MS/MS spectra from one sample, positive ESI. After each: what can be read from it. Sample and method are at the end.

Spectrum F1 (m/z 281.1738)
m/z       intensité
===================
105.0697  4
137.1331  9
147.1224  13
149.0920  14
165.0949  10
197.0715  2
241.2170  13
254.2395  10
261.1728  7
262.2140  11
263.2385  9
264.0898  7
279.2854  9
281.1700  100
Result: By mass alone: 137.1331 C10H17+, 105.0697 C8H9+. Eluted at 327 s.

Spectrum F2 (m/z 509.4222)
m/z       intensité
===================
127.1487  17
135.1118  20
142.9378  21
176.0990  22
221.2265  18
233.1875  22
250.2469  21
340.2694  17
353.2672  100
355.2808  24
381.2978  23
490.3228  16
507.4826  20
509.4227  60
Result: By mass alone: 135.1118 C5H15N2O2+, 127.1487 C9H19+. Eluted at 527 s.

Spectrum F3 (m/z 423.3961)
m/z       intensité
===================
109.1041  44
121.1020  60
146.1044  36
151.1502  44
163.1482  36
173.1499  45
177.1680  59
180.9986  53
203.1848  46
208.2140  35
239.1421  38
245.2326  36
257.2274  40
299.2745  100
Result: By mass alone: 163.1482 C12H19+, 121.1020 C9H13+. Eluted at 536 s.

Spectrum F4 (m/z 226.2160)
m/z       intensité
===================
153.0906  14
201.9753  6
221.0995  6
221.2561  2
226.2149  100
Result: Ion formula probably C14H28NO+. Possibly formed in the source. Eluted at 558 s.

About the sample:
Species: Homo sapiens
MS platform: maXis
Preparation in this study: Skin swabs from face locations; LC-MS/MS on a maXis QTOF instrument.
Material: facial skin swab
Treatment: Colgate facial cleanser
Time: day 14, 0 hours after use
Title: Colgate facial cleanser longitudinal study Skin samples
